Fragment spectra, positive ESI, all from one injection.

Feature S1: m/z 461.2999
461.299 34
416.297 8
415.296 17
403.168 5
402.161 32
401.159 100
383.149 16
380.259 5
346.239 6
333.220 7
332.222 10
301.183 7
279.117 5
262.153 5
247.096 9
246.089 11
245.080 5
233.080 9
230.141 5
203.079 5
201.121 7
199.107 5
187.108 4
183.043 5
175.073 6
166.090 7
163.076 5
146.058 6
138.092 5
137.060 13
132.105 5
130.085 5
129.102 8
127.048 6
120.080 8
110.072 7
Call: Ion formula probably C26H41N2O5+. A better scan would help confirm this. Much of the strong signal is not assigned to this ion. It comes off at 4.1 min.

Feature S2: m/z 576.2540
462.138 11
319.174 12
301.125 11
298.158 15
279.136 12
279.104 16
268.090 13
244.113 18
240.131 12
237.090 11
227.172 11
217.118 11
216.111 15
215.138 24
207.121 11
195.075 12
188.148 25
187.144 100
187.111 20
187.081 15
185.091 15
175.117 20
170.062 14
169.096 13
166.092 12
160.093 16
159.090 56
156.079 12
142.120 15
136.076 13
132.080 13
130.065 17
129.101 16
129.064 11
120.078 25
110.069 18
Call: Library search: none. No formula scored well. Fragments with one fitting formula: 159.090 C10H11N2+, 132.080 C9H10N+, 130.065 C9H8N+. Often a marker: 159.090 (tryptophan immonium), 130.065 (indole methylene); isomers are possible. It comes off at 4.1 min.

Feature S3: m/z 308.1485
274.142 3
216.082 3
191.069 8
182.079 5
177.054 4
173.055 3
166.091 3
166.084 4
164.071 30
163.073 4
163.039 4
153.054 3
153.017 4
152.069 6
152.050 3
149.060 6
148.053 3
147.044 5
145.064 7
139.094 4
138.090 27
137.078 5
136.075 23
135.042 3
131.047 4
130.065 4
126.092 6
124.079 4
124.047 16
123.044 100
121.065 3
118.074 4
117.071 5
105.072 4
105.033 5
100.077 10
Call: Ion formula probably C16H22NO5+. It comes off at 4.1 min.
Peak formulas, by exact mass: m/z 191.069 C11H11O3+ loss of C5H11NO2 | m/z 182.079 C9H12NO3+ loss of C7H10O2 | m/z 152.069 C8H10NO2+ loss of C8H12O3 | m/z 149.060 C9H9O2+ loss of C7H13NO3 | m/z 147.044 C9H7O2+ loss of C7H15NO3 | m/z 145.064 C10H9O+ loss of C6H13NO4 | m/z 138.090 C8H12NO+ loss of C8H10O4 | m/z 136.075 C8H10NO+ loss of C8H12O4 | m/z 130.065 C9H8N+ loss of C7H14O5 | m/z 126.092 C7H12NO+ loss of C9H10O4 | m/z 123.044 C7H7O2+ loss of C9H15NO3 | m/z 105.033 C7H5O+

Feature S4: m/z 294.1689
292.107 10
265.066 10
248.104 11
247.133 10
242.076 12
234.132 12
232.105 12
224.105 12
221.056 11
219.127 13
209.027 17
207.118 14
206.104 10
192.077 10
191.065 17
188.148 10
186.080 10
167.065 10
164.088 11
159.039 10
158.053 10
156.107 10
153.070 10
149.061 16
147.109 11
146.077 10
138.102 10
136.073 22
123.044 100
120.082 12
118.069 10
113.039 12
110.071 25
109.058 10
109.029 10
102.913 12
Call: Ion formula probably C16H24NO4+. It comes off at 4.2 min.

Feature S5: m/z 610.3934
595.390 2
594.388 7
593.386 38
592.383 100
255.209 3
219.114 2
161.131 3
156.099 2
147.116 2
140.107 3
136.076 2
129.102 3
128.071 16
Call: Ion formula probably C33H56NO9+. Likely class: Steroids and steroid derivatives. It comes off at 4.2 min.
Peak formulas, by exact mass: m/z 592.383 C33H54NO8+ loss of H2O | m/z 128.071 C6H10NO2+

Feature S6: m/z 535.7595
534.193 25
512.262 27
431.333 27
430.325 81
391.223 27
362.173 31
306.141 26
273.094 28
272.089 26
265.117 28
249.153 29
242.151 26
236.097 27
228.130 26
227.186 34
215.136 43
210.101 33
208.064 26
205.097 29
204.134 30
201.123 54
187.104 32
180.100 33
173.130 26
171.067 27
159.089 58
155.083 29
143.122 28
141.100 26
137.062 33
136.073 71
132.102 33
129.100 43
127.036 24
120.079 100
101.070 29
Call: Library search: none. No formula scored well. Fragments with one fitting formula: 132.102 C6H14NO2+, 101.070 C4H9N2O+. It comes off at 4.2 min.

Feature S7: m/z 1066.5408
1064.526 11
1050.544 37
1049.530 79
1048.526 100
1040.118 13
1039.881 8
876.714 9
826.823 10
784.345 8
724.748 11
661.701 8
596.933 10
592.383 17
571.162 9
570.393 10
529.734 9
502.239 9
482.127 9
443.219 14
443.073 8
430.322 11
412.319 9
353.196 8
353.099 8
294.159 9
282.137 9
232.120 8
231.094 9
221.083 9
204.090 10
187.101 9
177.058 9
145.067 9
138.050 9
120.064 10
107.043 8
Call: Ion formula probably C50H84NO23+. It comes off at 4.2 min.
Peak formulas, by exact mass: m/z 1049.530 C50H83NO22+• | m/z 1048.526 C50H82NO22+ loss of H2O | m/z 784.345 C30H58NO22+ | m/z 592.383 C33H54NO8+ | m/z 482.127 C21H24NO12+ | m/z 443.219 C29H31O4+ | m/z 443.073 C25H15O8+ | m/z 430.322 C31H42O+• | m/z 412.319 C27H42NO2+ | m/z 353.099 C20H17O6+ | m/z 120.064 C4H10NO3+

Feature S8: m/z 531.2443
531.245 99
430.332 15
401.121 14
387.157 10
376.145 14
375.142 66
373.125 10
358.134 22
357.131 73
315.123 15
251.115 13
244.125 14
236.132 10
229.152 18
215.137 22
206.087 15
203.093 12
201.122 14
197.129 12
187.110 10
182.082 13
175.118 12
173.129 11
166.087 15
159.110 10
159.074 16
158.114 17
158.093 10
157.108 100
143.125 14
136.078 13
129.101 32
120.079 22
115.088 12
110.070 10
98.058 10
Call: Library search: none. No formula scored well. It comes off at 4.2 min.

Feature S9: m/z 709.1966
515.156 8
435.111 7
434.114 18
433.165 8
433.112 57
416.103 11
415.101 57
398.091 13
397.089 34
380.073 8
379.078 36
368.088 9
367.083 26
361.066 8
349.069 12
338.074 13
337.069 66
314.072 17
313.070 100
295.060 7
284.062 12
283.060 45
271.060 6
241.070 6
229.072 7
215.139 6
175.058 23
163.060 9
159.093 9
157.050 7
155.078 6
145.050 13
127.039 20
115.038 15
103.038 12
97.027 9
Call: Ion formula probably C32H37O18+. It comes off at 4.3 min.
Peak formulas, by exact mass: m/z 435.111 C17H23O13+ | m/z 433.165 C26H25O6+ | m/z 433.112 C21H21O10+ | m/z 415.101 C21H19O9+ | m/z 397.089 C21H17O8+ | m/z 379.078 C21H15O7+ | m/z 349.069 C20H13O6+ | m/z 337.069 C19H13O6+ | m/z 313.070 C17H13O6+ | m/z 295.060 C17H11O5+ | m/z 283.060 C16H11O5+ | m/z 271.060 C15H11O5+ | m/z 241.070 C11H13O6+ | m/z 163.060 C6H11O5+ | m/z 145.050 C6H9O4+ | m/z 127.039 C6H7O3+ | m/z 115.038 C5H7O3+ | m/z 103.038 C4H7O3+ | m/z 97.027 C5H5O2+

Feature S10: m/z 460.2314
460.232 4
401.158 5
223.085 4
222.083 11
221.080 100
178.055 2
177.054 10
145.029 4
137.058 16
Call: Ion formula probably C25H34NO7+. It comes off at 4.4 min.
Ranked candidates for C25H34NO7 [M]+: COc1cc(CC(CO)Oc2ccc(C=CC(=O)OCC[N+](C)(C)C)cc2OC)ccc1O (in silico) (11%) | something else (89%)
Peak formulas, by exact mass: m/z 460.232 C25H34NO7+ (precursor) | m/z 401.158 C22H25O7+ loss of C3H9N | m/z 221.080 C12H13O4+ | m/z 177.054 C10H9O3+ | m/z 145.029 C9H5O2+ | m/z 137.058 C8H9O2+

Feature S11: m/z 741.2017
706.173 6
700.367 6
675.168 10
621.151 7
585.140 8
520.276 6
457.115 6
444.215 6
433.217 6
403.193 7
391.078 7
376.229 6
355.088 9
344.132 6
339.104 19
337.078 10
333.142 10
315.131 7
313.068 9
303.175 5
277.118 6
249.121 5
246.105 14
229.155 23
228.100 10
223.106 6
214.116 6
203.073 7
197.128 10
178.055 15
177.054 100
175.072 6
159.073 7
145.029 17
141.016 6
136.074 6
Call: Ion formula probably C36H37O17+. It comes off at 4.4 min.
Peak formulas, by exact mass: m/z 675.168 C35H31O14+ loss of CH6O3 | m/z 585.140 C25H29O16+ loss of C11H8O | m/z 457.115 C16H25O15+ | m/z 391.078 C22H15O7+ | m/z 355.088 C12H19O12+ | m/z 339.104 C16H19O8+ | m/z 313.068 C17H13O6+ | m/z 303.175 C22H23O+ | m/z 177.054 C10H9O3+ | m/z 145.029 C9H5O2+

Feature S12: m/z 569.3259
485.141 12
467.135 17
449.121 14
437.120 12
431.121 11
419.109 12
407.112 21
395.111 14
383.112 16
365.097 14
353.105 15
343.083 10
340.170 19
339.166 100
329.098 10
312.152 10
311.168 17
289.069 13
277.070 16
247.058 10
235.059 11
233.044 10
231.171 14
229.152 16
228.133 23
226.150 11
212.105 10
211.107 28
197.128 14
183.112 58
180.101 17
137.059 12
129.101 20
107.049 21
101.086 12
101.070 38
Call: Ion C26H45N6O8+, likely [M+H]+ of C26H44N6O8; structure open. A better scan would help confirm this. It comes off at 4.4 min.
Ranked candidates for C26H44N6O8 [M+H]+: CCC(C)C(NC(=O)C(CCC(N)=O)NC(=O)C(NC(=O)C1CCC(=O)N1)C(C)C)C(=O)NC(C(=O)O)C(C)C (in silico) (7%) | CC(C)CC(NC(=O)C(CCC(N)=O)NC(=O)C(NC(=O)C1CCC(=O)N1)C(C)C)C(=O)NC(C(=O)O)C(C)C (in silico) (3%) | something else (90%)
Peak formulas, by exact mass: m/z 353.105 C14H17N4O7+ | m/z 339.166 C15H23N4O5+ | m/z 329.098 C13H17N2O8+ | m/z 231.171 C14H21N3+• | m/z 228.133 C10H18N3O3+ | m/z 226.150 C6H20N5O4+ | m/z 212.105 C14H14NO+ | m/z 211.107 C10H15N2O3+ | m/z 197.128 C10H17N2O2+ | m/z 183.112 C9H15N2O2+ | m/z 180.101 C10H14NO2+ | m/z 137.059 C8H9O2+ | m/z 129.101 C6H13N2O+ | m/z 107.049 C7H7O+ | m/z 101.070 C4H9N2O+

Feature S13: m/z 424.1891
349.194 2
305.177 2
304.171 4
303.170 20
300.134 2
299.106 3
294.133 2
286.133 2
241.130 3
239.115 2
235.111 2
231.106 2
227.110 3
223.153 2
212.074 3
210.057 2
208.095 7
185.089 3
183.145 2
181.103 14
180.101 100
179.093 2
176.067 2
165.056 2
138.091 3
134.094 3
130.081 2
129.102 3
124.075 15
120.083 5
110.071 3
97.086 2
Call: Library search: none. Candidate ion formulas, none certain: C20H30N3O5S+ (score 0.15, explains 94%). It comes off at 4.4 min.

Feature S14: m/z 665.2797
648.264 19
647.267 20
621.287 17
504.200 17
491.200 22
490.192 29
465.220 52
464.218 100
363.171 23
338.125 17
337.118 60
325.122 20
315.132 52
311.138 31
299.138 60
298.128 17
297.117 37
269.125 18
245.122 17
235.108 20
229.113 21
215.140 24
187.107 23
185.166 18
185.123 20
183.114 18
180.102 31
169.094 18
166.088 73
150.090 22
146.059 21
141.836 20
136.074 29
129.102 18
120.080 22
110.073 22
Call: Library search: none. No formula scored well. Precursor loses H2O to 647.267, CO2 to 621.287. Fragments with one fitting formula: 120.080 C8H10N+. Often a marker: 120.080 (phenylalanine immonium); isomers are possible. It comes off at 4.5 min.

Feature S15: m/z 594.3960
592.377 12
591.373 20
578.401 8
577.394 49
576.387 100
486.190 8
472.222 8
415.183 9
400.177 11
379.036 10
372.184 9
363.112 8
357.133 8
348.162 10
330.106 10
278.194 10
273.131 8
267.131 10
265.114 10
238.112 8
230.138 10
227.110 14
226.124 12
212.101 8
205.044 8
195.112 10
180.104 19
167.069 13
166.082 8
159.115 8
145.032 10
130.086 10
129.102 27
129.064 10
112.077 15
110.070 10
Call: Ion formula probably C33H56NO8+. A better scan would help confirm this. It comes off at 4.5 min.
Peak formulas, by exact mass: m/z 577.394 C33H55NO7+• | m/z 576.387 C33H54NO7+ loss of H2O | m/z 348.162 C15H26NO8+ | m/z 278.194 C13H28NO5+ | m/z 273.131 C13H21O6+ | m/z 230.138 C11H20NO4+ | m/z 167.069 C9H11O3+ | m/z 159.115 C12H15+ | m/z 130.086 C6H12NO2+

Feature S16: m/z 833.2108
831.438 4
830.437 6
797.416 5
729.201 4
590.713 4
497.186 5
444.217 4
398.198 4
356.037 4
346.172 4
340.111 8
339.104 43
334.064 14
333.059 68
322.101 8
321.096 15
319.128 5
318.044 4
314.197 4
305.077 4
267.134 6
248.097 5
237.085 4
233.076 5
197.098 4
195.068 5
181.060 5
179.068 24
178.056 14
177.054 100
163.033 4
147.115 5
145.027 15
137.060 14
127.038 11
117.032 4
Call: [M+H]+ of C38H40O21; a weak lead is COc1cc(C=CC(=O)OC2C(OCC3OC(Oc4c(-c5ccc(O)c(O)c5)oc5cc(O)c(OC)c(O)c5c4=O)C(O)C(O)C3O)OC(CO)C(O)C2O)ccc1O or something close to it. It comes off at 4.5 min.
Ranked candidates for C38H40O21 [M+H]+: COc1cc(C=CC(=O)OC2C(OCC3OC(Oc4c(-c5ccc(O)c(O)c5)oc5cc(O)c(OC)c(O)c5c4=O)C(O)C(O)C3O)OC(CO)C(O)C2O)ccc1O (15%) | COc1cc(C=CC(=O)OC2C(OC3C(Oc4c(-c5ccc(O)c(O)c5)oc5cc(O)c(OC)c(O)c5c4=O)OC(CO)C(O)C3O)OC(CO)C(O)C2O)ccc1O (in silico) (4%) | something else (81%)
Peak formulas, by exact mass: m/z 729.201 C35H37O17+ loss of C3H4O4 | m/z 339.104 C16H19O8+ | m/z 333.059 C16H13O8+ | m/z 321.096 C16H17O7+ | m/z 177.054 C10H9O3+ | m/z 147.115 C11H15+ | m/z 145.027 C9H5O2+ | m/z 137.060 C8H9O2+ | m/z 127.038 C6H7O3+

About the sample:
Listed for the study as a whole: Homo sapiens, Rattus norvegicus
Instrument: maXis
Preparation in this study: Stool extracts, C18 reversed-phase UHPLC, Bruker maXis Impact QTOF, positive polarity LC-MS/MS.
This injection: method: C18 RP-UHPLC, positive mode, Bruker maXis Impact; material: stool
Project: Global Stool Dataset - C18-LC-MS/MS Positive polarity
